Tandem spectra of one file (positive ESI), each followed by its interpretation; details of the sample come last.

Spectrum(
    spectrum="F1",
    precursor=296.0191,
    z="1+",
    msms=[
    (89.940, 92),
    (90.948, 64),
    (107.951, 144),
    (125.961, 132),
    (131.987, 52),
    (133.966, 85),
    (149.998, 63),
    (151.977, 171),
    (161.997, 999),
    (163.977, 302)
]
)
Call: Reads as inorganic or metal-containing ion. (p = 0.80). Retention 9.4 min.

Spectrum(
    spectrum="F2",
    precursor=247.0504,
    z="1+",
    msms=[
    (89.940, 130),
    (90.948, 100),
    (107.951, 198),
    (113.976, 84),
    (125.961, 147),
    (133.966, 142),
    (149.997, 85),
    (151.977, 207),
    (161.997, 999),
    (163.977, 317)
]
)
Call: Reads as inorganic or metal-containing ion. (p = 0.80). Retention 9.4 min.

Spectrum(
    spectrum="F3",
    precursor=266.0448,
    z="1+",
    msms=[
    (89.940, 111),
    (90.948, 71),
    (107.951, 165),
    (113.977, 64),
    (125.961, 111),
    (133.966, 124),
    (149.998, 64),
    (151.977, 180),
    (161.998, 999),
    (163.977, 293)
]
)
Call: Reads as inorganic or metal-containing ion. (p = 0.80). Retention 9.5 min.

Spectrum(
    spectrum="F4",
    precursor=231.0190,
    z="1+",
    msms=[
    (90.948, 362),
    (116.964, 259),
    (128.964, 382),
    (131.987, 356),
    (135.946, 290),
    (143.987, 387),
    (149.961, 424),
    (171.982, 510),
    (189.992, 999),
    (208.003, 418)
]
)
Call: Reads as inorganic or metal-containing ion. (p = 0.80). Retention 9.4 min.

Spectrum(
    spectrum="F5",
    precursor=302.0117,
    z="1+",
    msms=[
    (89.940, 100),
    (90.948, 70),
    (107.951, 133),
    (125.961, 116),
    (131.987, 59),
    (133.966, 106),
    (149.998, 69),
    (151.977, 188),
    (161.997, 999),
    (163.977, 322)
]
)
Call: Reads as inorganic or metal-containing ion. (p = 0.80). Retention 9.4 min.

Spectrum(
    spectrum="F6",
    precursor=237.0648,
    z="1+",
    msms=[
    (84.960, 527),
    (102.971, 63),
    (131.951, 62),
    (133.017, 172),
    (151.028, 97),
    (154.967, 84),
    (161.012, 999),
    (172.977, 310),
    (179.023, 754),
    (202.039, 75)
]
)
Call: Reads as calcium adduct ion (CaC7H17O6+). This scan alone may not settle the call. (p = 0.93). Retention 9.4 min.

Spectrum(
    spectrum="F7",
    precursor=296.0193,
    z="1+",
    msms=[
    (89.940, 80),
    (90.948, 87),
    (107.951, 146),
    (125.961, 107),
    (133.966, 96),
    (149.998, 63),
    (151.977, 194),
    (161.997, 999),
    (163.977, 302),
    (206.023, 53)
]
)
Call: Reads as inorganic or metal-containing ion. (p = 0.80). Retention 9.5 min.

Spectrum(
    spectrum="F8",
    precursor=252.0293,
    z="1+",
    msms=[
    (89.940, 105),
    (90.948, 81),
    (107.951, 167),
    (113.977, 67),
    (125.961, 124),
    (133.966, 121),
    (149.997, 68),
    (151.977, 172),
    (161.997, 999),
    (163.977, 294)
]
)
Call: Reads as inorganic or metal-containing ion. (p = 0.80). Retention 9.4 min.

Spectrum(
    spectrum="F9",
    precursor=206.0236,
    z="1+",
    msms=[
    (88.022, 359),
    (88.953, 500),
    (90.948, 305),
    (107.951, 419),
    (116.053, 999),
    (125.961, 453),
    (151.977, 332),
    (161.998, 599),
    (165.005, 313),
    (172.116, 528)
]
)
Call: Reads as iron adduct ion (FeC6H14O4+). (p = 0.96). Retention 9.5 min.

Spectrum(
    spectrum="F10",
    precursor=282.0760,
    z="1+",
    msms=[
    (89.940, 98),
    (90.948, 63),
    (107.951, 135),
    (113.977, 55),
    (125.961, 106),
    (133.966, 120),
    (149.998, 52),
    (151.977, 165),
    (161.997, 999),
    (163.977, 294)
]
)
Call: Reads as iron adduct ion (FeC9H22O6+). (p = 0.93). Retention 9.4 min.

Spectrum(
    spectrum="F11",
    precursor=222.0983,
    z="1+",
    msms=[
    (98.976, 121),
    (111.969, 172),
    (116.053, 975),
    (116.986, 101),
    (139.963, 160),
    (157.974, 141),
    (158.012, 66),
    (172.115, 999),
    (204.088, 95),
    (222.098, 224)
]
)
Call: C9H20NOS2+; most likely C9H19NOS2 as [M+H]+. No structure assigned. (p = 0.70). Retention 9.5 min.
Peak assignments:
m/z 116.053 C5H10NS+
m/z 172.115 C9H18NS+
m/z 204.088 C9H18NS2+
m/z 222.098 precursor
Chance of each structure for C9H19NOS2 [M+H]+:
hydroxy N,N-dibutylcarbamodithioate, CCCCN(CCCC)C(=S)SO (33%)
something else (67%)

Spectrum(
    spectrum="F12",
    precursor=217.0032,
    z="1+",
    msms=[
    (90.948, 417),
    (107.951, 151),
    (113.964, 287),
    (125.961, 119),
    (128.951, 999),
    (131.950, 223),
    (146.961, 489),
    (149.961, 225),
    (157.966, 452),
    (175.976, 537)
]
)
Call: Reads as inorganic or metal-containing ion. (p = 0.80). Retention 9.4 min.

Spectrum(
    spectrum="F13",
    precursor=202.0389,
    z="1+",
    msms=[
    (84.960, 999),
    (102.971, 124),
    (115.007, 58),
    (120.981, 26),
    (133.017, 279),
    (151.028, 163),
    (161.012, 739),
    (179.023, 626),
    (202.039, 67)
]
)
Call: Reads as calcium adduct ion (CaC6H12NO4+). (p = 0.94). Retention 9.4 min.

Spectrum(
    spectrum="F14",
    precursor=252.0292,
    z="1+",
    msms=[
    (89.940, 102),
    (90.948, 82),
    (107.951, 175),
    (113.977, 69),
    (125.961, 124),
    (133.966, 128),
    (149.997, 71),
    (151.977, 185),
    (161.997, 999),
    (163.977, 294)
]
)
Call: Reads as inorganic or metal-containing ion. (p = 0.80). Retention 9.5 min.

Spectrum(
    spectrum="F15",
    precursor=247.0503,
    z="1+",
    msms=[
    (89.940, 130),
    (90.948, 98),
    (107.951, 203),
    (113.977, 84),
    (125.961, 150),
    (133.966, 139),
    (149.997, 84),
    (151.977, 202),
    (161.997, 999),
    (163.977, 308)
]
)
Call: Reads as inorganic or metal-containing ion. (p = 0.80). Retention 9.5 min.

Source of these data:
Instrument: Q-Exactive
Sample: run type: pooled QC
Data set: Non-targted MS/MS Natural Product Screening of Pseudomonas strains
